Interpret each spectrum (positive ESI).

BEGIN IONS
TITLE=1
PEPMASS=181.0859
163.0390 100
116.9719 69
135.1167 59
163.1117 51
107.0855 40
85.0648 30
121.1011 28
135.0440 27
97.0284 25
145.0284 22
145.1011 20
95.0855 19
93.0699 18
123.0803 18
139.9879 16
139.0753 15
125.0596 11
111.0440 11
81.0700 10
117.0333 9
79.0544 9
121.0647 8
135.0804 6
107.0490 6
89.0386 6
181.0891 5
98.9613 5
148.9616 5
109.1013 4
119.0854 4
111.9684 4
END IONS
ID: Ion formula C10H13O3+; adduct and structure open. Elutes at 632 s.

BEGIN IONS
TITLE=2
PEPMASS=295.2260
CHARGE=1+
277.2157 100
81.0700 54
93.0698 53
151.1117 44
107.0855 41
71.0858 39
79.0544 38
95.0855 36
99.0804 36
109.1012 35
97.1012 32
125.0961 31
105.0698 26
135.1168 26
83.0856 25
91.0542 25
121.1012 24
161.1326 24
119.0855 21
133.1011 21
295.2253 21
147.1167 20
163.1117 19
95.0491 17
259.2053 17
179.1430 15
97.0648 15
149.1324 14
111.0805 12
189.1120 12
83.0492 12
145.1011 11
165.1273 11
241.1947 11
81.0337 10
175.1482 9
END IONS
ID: Tentatively the lipid FA 18:3;O (C18H30O3, [M+H]+). Estimated probability 0.54. Elutes at 636 s.
Peak assignments: 71.0858 C5H11+; 79.0544 C6H7+; 81.0337 C5H5O+; 81.0700 C6H9+; 83.0492 C5H7O+; 83.0856 C6H11+; 91.0542 C7H7+; 93.0698 C7H9+; 95.0491 C6H7O+; 95.0855 C7H11+; 97.0648 C6H9O+; 97.1012 C7H13+; 99.0804 C6H11O+; 105.0698 C8H9+; 107.0855 C8H11+; 109.1012 C8H13+; 111.0805 C7H11O+; 119.0855 C9H11+; 121.1012 C9H13+; 125.0961 C8H13O+; 133.1011 C10H13+; 135.1168 C10H15+; 145.1011 C11H13+; 147.1167 C11H15+; 149.1324 C11H17+; 151.1117 C10H15O+; 161.1326 C12H17+; 163.1117 C11H15O+; 165.1273 C11H17O+; 175.1482 C13H19+; 179.1430 C12H19O+; 241.1947 C18H25+ (loss of 3 H2O); 259.2053 C18H27O+ (loss of 2 H2O); 277.2157 C18H29O2+ (loss of H2O); 295.2253 precursor

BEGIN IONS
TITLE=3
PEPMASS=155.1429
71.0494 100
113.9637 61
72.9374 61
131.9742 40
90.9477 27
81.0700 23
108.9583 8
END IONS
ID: C10H19O+; most likely C10H18O as [M+H]+. No structure assigned. Some main peaks are unassigned, so the spectrum may be mixed. Elutes at 637 s.

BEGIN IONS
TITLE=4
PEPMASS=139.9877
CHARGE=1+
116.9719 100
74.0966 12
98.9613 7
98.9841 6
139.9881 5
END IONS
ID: Reads as inorganic or metal-containing ion. Estimated probability 0.80. Elutes at 640 s.

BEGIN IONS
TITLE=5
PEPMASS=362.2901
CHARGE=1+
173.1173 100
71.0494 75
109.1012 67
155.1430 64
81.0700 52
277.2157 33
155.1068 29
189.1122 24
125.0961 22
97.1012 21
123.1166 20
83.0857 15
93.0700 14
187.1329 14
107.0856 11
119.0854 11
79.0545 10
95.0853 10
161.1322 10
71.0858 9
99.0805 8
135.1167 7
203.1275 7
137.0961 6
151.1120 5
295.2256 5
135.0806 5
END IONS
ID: Tentatively the lipid FA 19:1;O3 (C19H36O5, [M+NH4]+). Estimated probability 0.64. Elutes at 646 s.
Peak assignments: 71.0494 C4H7O+; 71.0858 C5H11+; 79.0545 C6H7+; 81.0700 C6H9+; 83.0857 C6H11+; 93.0700 C7H9+; 95.0853 C7H11+; 97.1012 C7H13+; 99.0805 C6H11O+; 107.0856 C8H11+; 109.1012 C8H13+; 119.0854 C9H11+; 123.1166 C9H15+; 125.0961 C8H13O+; 135.0806 C9H11O+; 135.1167 C10H15+; 137.0961 C9H13O+; 151.1120 C10H15O+; 155.1068 C9H15O2+; 155.1430 C10H19O+; 161.1322 C12H17+; 173.1173 C9H17O3+; 187.1329 C10H19O3+; 189.1122 C9H17O4+; 203.1275 C10H19O4+; 277.2157 C18H29O2+ (loss of CH11NO3); 295.2256 C18H31O3+ (loss of CH9NO2)

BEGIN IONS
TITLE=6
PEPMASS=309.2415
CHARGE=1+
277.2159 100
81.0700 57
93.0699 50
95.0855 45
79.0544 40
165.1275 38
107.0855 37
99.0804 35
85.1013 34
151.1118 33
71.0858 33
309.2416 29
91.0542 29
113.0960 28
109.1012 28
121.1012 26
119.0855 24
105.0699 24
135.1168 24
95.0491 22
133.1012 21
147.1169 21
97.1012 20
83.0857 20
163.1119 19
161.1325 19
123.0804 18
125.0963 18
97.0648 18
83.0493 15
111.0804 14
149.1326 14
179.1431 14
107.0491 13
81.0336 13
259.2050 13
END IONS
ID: Likely the lipid FA 18:3;O methyl ester (C19H32O3, [M+H]+). Estimated probability 0.73. Elutes at 647 s.
Peak assignments: 71.0858 C5H11+; 79.0544 C6H7+; 81.0336 C5H5O+; 81.0700 C6H9+; 83.0493 C5H7O+; 83.0857 C6H11+; 85.1013 C6H13+; 91.0542 C7H7+; 93.0699 C7H9+; 95.0491 C6H7O+; 95.0855 C7H11+; 97.0648 C6H9O+; 97.1012 C7H13+; 99.0804 C6H11O+; 105.0699 C8H9+; 107.0491 C7H7O+; 107.0855 C8H11+; 109.1012 C8H13+; 111.0804 C7H11O+; 113.0960 C7H13O+; 119.0855 C9H11+; 121.1012 C9H13+; 123.0804 C8H11O+; 125.0963 C8H13O+; 133.1012 C10H13+; 135.1168 C10H15+; 147.1169 C11H15+; 149.1326 C11H17+; 151.1118 C10H15O+; 161.1325 C12H17+; 163.1119 C11H15O+; 165.1275 C11H17O+; 179.1431 C12H19O+; 259.2050 C18H27O+ (loss of CH6O2); 277.2159 C18H29O2+ (loss of CH4O); 309.2416 precursor

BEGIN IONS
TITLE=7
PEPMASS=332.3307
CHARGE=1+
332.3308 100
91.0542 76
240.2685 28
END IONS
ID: [M]+ of C23H42N: Benzyl-dimethyl-tetradecylammonium, CCCCCCCCCCCCCC[N+](C)(C)Cc1ccccc1, or an isomer much like it. Likely class: Benzene and substituted derivatives. Estimated probability 0.97. Elutes at 647 s.
Peak assignments: 91.0542 C7H7+; 240.2685 C16H34N+ (loss of C7H8); 332.3308 precursor
Candidates for C23H42N [M]+, with the chance of each: Benzyl-dimethyl-tetradecylammonium, CCCCCCCCCCCCCC[N+](C)(C)Cc1ccccc1: 0.97; something else: 0.03

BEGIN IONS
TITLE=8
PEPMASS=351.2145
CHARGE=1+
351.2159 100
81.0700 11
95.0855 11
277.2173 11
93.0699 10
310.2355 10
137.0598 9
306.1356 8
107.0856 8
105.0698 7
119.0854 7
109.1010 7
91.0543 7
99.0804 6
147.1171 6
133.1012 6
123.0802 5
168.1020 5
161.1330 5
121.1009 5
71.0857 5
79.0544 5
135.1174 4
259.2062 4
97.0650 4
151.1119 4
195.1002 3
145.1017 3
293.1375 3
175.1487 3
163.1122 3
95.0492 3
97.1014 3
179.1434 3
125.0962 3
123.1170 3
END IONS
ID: Ion formula C20H31O5+; adduct and structure open. This scan alone may not settle the call. Estimated probability 0.91. Elutes at 651 s.
Peak assignments: 71.0857 C5H11+; 79.0544 C6H7+; 81.0700 C6H9+; 91.0543 C7H7+; 93.0699 C7H9+; 95.0492 C6H7O+; 95.0855 C7H11+; 97.0650 C6H9O+; 97.1014 C7H13+; 99.0804 C6H11O+; 105.0698 C8H9+; 107.0856 C8H11+; 109.1010 C8H13+; 119.0854 C9H11+; 121.1009 C9H13+; 123.0802 C8H11O+; 123.1170 C9H15+; 125.0962 C8H13O+; 133.1012 C10H13+; 135.1174 C10H15+; 137.0598 C8H9O2+; 145.1017 C11H13+; 147.1171 C11H15+; 151.1119 C10H15O+; 161.1330 C12H17+; 163.1122 C11H15O+; 175.1487 C13H19+; 179.1434 C12H19O+; 259.2062 C18H27O+ (loss of C2H4O4); 277.2173 C18H29O2+ (loss of C2H2O3); 293.1375 C16H21O5+ (loss of C4H10); 351.2159 precursor

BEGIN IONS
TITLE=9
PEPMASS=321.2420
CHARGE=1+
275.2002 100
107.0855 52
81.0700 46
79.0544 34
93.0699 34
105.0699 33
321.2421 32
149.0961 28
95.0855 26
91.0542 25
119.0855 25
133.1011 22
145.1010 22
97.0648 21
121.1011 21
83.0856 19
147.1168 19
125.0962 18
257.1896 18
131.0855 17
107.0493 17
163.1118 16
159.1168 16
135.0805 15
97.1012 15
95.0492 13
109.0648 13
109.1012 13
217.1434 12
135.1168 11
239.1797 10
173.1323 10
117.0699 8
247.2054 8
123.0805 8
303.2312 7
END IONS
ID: Tentatively the lipid FA 18:4;O ethyl ester (C20H32O3, [M+H]+). Estimated probability 0.69. Elutes at 651 s.
Peak assignments: 79.0544 C6H7+; 81.0700 C6H9+; 83.0856 C6H11+; 91.0542 C7H7+; 93.0699 C7H9+; 95.0492 C6H7O+; 95.0855 C7H11+; 97.0648 C6H9O+; 97.1012 C7H13+; 105.0699 C8H9+; 107.0493 C7H7O+; 107.0855 C8H11+; 109.0648 C7H9O+; 109.1012 C8H13+; 117.0699 C9H9+; 119.0855 C9H11+; 121.1011 C9H13+; 123.0805 C8H11O+; 125.0962 C8H13O+; 131.0855 C10H11+; 133.1011 C10H13+; 135.0805 C9H11O+; 135.1168 C10H15+; 145.1010 C11H13+; 147.1168 C11H15+; 149.0961 C10H13O+; 159.1168 C12H15+; 163.1118 C11H15O+; 173.1323 C13H17+; 239.1797 C18H23+ (loss of C2H10O3); 247.2054 C17H27O+ (loss of C3H6O2); 257.1896 C18H25O+ (loss of C2H8O2); 275.2002 C18H27O2+ (loss of C2H6O); 303.2312 C20H31O2+ (loss of H2O); 321.2421 precursor

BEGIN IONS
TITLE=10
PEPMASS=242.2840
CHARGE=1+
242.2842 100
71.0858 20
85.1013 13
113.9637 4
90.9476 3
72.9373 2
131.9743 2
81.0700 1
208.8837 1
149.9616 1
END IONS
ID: Ion formula C16H36N+; adduct and structure open. Likely class: Organonitrogen compounds. This scan alone may not settle the call. Estimated probability 0.98. Elutes at 651 s.
Peak assignments: 71.0858 C5H11+; 85.1013 C6H13+; 242.2842 precursor

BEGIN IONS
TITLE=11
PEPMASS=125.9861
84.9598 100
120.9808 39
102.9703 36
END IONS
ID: Probably not a sample metabolite as such: calcium adduct ion, CaC3H4NO2+. Estimated probability 0.65. Elutes at 652 s.

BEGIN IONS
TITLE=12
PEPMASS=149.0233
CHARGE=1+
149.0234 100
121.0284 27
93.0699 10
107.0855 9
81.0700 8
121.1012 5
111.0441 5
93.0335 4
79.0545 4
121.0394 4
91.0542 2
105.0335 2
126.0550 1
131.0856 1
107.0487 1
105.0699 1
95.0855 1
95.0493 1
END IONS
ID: Ion formula C8H5O3+; adduct and structure open. Elutes at 655 s.

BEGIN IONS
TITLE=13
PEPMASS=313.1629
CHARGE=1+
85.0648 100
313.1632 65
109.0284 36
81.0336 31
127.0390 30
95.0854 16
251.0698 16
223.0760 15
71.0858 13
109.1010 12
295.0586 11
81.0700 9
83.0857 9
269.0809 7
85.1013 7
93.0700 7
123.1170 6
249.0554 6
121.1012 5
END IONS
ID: Tentative composition C16H25O6+. Estimated probability 0.74. Elutes at 660 s.
Peak assignments: 71.0858 C5H11+; 81.0336 C5H5O+; 81.0700 C6H9+; 83.0857 C6H11+; 85.0648 C5H9O+; 85.1013 C6H13+; 93.0700 C7H9+; 95.0854 C7H11+; 109.0284 C6H5O2+; 109.1010 C8H13+; 121.1012 C9H13+; 123.1170 C9H15+; 127.0390 C6H7O3+; 313.1632 precursor

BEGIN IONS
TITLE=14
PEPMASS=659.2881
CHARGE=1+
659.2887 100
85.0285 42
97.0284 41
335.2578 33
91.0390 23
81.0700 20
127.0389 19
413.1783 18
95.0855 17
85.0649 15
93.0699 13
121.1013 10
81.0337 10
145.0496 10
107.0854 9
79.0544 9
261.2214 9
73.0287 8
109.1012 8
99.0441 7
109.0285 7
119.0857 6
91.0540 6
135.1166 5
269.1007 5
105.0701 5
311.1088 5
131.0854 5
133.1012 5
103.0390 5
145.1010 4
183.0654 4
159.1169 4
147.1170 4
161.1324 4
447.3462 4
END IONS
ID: C29H48NaO15+; most likely C29H48O15 as [M+Na]+. No structure assigned. This scan alone may not settle the call. Estimated probability 0.82. Elutes at 665 s.
Peak assignments: 73.0287 C3H5O2+; 79.0544 C6H7+; 81.0337 C5H5O+; 81.0700 C6H9+; 85.0285 C4H5O2+; 85.0649 C5H9O+; 91.0390 C3H7O3+; 91.0540 C7H7+; 93.0699 C7H9+; 95.0855 C7H11+; 97.0284 C5H5O2+; 99.0441 C5H7O2+; 103.0390 C4H7O3+; 105.0701 C8H9+; 107.0854 C8H11+; 109.0285 C6H5O2+; 109.1012 C8H13+; 119.0857 C9H11+; 121.1013 C9H13+; 127.0389 C6H7O3+; 131.0854 C10H11+; 133.1012 C10H13+; 135.1166 C10H15+; 145.0496 C6H9O4+; 145.1010 C11H13+; 147.1170 C11H15+; 159.1169 C12H15+; 161.1324 C12H17+; 183.0654 C9H11O4+; 261.2214 C18H29O+; 269.1007 C11H18NaO6+; 311.1088 C13H20NaO7+; 335.2578 C21H35O3+; 413.1783 C18H30NaO9+; 659.2887 precursor

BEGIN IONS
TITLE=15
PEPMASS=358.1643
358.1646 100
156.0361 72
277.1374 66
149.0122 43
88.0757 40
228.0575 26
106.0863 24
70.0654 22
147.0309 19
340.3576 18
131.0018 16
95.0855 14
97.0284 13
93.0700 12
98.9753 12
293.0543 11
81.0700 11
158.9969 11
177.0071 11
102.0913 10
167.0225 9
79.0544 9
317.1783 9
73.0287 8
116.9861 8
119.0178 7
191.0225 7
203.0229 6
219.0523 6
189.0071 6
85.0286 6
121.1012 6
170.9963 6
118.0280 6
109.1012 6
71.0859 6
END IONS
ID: Low-mass fragments fit 121.1012 C9H13+, 109.1012 C8H13+, 106.0863 C4H12NO2+, 102.0913 C5H12NO+, 97.0284 C5H5O2+, 95.0855 C7H11+, 93.0700 C7H9+, 88.0757 C4H10NO+, 85.0286 C4H5O2+, 81.0700 C6H9+, 79.0544 C6H7+, 73.0287 C3H5O2+, 71.0859 C5H11+, 70.0654 C4H8N+. No confident formula. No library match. Elutes at 667 s.

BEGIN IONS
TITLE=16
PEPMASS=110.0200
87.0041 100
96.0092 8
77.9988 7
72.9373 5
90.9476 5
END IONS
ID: Probably not a sample metabolite as such: magnesium adduct ion, MgC2H4N3O+. This scan alone may not settle the call. Estimated probability 0.90. Elutes at 668 s.

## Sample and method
Organism: Solanum lycopersicum
MS platform: Q Exactive
Sample: extract: methanol-water (1:1); time: 3 days post planting; material: Seedling; method: Scherzo column, positive ESI, Q Exactive
Project: Tomato Endophyte Positive Mode
